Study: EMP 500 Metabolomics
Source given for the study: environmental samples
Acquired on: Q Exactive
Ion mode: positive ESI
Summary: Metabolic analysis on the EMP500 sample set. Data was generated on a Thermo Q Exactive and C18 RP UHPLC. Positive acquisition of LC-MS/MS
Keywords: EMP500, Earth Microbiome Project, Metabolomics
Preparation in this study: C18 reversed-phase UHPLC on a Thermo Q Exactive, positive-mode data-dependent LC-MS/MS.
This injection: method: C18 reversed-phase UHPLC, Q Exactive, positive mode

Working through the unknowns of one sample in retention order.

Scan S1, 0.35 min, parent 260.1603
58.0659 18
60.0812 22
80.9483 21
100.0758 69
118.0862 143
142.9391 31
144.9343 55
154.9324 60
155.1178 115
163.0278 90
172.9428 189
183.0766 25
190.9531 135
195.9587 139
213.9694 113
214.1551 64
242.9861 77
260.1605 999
Composition C11H22N3O4+; not identified further. Another ion of the same compound would help confirm this.

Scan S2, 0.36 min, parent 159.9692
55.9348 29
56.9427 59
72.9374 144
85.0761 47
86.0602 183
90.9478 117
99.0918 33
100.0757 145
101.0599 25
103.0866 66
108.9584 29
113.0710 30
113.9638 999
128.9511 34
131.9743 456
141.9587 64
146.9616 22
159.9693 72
Likely inorganic or metal-containing ion. (p = 0.80)

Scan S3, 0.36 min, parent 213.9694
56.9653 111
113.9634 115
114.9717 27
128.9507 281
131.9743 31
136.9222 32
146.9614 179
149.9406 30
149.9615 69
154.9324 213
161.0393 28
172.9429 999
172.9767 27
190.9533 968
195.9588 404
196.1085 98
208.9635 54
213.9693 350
Likely inorganic or metal-containing ion. (p = 0.80)

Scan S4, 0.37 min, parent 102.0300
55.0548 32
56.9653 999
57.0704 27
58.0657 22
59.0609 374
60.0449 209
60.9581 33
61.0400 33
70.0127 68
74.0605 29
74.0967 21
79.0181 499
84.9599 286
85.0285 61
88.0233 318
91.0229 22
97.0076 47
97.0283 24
Low-mass fragments fit 85.0285 C4H5O2+. No formula scored well. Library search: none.

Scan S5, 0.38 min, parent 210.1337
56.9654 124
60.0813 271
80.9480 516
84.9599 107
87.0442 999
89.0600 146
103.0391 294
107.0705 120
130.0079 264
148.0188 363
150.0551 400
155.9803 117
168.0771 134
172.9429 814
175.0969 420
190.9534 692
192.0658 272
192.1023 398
Composition C8H20NO5+; not identified further. Some main peaks are unassigned, so the spectrum may be mixed.

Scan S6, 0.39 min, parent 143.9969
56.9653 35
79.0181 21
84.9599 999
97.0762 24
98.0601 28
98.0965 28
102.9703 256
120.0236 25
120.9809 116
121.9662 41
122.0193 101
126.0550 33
Likely inorganic or metal-containing ion. (p = 0.80)

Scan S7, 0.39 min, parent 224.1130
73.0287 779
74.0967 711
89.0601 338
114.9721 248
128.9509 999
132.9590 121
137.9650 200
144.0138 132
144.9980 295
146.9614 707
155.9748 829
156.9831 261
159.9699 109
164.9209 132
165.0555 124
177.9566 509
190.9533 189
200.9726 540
Best ion formula, uncertain: C8H18NO6+. This scan alone may not settle the call. Some main peaks are unassigned, so the spectrum may be mixed.

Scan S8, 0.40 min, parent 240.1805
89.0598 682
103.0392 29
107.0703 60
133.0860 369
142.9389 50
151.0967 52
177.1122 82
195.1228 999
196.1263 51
Likely 3,6,9,12-Tetraoxatetradecan-1-ol, CCOCCOCCOCCOCCO (C10H22O5, [M+NH4]+). Class: Organooxygen compounds. (p = 0.73).
Possible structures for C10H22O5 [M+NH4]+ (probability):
3,6,9,12-Tetraoxatetradecan-1-ol, CCOCCOCCOCCOCCO, p=0.73
something else, p=0.27
Peak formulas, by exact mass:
195.1228: C8H19O5+ loss of C2H7N
177.1122: C8H17O4+ loss of C2H9NO
151.0967: C6H15O4+ from *OCCOCCOCCO
107.0703: C4H11O3+ from *OCCOCCO
89.0598: C4H9O2+ loss of C6H17NO3

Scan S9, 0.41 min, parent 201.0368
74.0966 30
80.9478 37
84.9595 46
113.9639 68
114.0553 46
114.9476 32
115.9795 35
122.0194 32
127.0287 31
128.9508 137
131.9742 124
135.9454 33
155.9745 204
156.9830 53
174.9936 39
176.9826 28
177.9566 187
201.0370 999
Likely inorganic or metal-containing ion. (p = 0.65)

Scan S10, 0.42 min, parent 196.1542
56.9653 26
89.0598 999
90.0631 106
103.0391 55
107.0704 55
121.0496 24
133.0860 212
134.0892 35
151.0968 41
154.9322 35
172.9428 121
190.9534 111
Likely 2-[2-(2-Ethoxyethoxy)ethoxy]ethanol, CCOCCOCCOCCO (C8H18O4, [M+NH4]+). Class: Organooxygen compounds. (p = 0.74).
Possible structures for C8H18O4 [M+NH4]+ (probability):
2-[2-(2-Ethoxyethoxy)ethoxy]ethanol, CCOCCOCCOCCO, p=0.74
something else, p=0.26
Peak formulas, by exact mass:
151.0968: C6H15O4+ loss of C2H7N
133.0860: C6H13O3+ loss of C2H9NO
107.0704: C4H11O3+ from *OCCOCCO
103.0391: C4H7O3+ loss of C4H15NO
89.0598: C4H9O2+ loss of C4H13NO2

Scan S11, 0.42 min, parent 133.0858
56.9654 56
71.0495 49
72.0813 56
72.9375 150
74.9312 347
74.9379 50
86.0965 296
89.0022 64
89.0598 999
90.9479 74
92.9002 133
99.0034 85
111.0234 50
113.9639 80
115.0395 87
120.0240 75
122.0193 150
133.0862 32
Low-mass fragments fit 89.0598 C4H9O2+, 72.0813 C4H10N+. Commonly read as 89.0598 (polyethylene glycol unit), though other structures fit. No formula scored well. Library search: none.

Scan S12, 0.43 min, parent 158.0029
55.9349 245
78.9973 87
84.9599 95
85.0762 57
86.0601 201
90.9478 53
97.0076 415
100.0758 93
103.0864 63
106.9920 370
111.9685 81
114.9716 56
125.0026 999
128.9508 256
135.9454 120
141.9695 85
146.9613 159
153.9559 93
No formula scored well. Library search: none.

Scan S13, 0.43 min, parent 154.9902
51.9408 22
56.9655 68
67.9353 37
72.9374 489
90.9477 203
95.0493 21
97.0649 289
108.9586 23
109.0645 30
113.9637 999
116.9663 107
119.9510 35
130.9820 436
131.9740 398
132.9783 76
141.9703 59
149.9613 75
Likely inorganic or metal-containing ion. (p = 0.80)

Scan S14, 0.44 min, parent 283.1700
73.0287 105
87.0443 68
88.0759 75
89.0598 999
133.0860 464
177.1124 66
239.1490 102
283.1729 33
Low-mass fragments fit 133.0860 C6H13O3+, 89.0598 C4H9O2+, 88.0759 C4H10NO+, 87.0443 C4H7O2+, 73.0287 C3H5O2+. Commonly read as 133.0860 (polyethylene glycol unit), 89.0598 (polyethylene glycol unit), though other structures fit. No formula scored well. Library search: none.

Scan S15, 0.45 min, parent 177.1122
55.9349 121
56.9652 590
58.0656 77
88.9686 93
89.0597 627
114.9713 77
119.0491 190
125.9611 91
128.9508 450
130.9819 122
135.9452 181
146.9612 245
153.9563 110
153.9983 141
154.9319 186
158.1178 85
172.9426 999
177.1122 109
Best ion formula, uncertain: C8H17O4+. Some main peaks are unassigned, so the spectrum may be mixed.

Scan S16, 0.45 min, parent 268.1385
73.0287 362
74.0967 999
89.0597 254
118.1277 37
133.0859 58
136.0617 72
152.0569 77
Formula candidates: C10H22NO7+, score 0.80. Assuming C10H22NO7+: main product ions: 133.0859 C6H13O3+, 89.0597 C4H9O2+, 73.0287 C3H5O2+. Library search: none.

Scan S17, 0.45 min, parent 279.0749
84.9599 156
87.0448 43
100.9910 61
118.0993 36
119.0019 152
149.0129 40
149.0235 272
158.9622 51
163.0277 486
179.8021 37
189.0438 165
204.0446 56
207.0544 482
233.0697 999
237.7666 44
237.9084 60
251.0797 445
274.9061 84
Likely metal adduct ion. (p = 0.60)

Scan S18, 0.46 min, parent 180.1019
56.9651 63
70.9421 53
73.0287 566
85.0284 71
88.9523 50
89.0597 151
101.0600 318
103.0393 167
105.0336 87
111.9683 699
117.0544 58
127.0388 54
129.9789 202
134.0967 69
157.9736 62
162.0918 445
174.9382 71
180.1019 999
C10H14NO2+; most likely C10H13NO2 as [M+H]+. No structure assigned. (p = 0.72).
Peak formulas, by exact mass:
180.1019: precursor
162.0918: C10H12NO+ loss of H2O
134.0967: C9H12N+ loss of CH2O2
105.0336: C7H5O+ loss of C3H9NO
101.0600: C5H9O2+ loss of C5H5N
85.0284: C4H5O2+ loss of C6H9N
73.0287: C3H5O2+ loss of C7H9N

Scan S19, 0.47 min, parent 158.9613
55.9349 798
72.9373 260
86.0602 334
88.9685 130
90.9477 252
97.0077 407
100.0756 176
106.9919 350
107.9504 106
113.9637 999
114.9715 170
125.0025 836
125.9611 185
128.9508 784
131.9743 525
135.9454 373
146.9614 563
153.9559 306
Likely inorganic or metal-containing ion. (p = 0.80)

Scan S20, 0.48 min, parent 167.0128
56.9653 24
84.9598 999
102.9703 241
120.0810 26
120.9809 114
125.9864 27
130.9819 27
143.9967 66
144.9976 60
Likely inorganic or metal-containing ion. (p = 0.80)

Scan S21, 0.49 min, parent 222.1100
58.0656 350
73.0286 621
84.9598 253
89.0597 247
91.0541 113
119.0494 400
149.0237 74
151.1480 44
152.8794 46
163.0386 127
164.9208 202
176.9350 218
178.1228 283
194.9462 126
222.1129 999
C12H16NO3+; most likely C12H15NO3 as [M+H]+. No structure assigned. (p = 0.80).
Peak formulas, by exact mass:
222.1129: precursor
178.1228: C11H16NO+ loss of CO2
163.0386: C9H7O3+ loss of C3H9N
149.0237: C8H5O3+ loss of C4H11N
119.0494: C8H7O+ loss of C4H9NO2
91.0541: C7H7+ loss of C5H9NO3
73.0286: C3H5O2+ loss of C9H11NO
58.0656: C3H8N+ loss of C9H8O3

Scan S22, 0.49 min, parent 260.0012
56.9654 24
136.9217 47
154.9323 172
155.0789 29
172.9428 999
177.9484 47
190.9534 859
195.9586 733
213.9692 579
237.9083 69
Likely inorganic or metal-containing ion. (p = 0.80)

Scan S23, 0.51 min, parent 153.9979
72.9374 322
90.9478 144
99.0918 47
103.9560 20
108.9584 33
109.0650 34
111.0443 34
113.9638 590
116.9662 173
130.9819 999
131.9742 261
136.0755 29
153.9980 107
Likely inorganic or metal-containing ion. (p = 0.80)

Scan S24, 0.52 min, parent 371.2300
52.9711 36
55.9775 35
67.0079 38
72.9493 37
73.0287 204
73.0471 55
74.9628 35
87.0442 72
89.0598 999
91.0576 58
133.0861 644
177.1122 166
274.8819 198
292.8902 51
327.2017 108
Likely Octaethylene glycol, OCCOCCOCCOCCOCCOCCOCCOCCO or a close isomer (C16H34O9, [M+H]+). (p = 0.75).
Possible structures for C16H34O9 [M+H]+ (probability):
Octaethylene glycol, OCCOCCOCCOCCOCCOCCOCCOCCO, p=0.45
something else, p=0.55
Peak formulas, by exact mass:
327.2017: C14H31O8+ loss of C2H4O
177.1122: C8H17O4+ loss of C8H18O5
133.0861: C6H13O3+
89.0598: C4H9O2+
87.0442: C4H7O2+
73.0287: C3H5O2+

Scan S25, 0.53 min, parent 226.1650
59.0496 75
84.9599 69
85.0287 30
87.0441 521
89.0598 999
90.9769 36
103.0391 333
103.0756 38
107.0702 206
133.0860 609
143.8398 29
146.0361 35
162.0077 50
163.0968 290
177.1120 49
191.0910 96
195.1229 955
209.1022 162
[M+NH4]+ of C9H20O5; best candidate, uncertain: COCCOCCOCCOCCO. Class: Organooxygen compounds. (p = 0.67).
Possible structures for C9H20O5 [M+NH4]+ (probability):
COCCOCCOCCOCCO, p=0.67
something else, p=0.33
Peak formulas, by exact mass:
195.1229: C8H19O5+ loss of CH5N
177.1120: C8H17O4+ loss of CH7NO
163.0968: C7H15O4+ loss of C2H9NO
133.0860: C6H13O3+ loss of C3H11NO2
107.0702: C4H11O3+ loss of C5H13NO2
103.0391: C4H7O3+ loss of C5H17NO2
89.0598: C4H9O2+ loss of C5H15NO3
87.0441: C4H7O2+ loss of C5H17NO3
59.0496: C3H7O+ loss of C6H17NO4
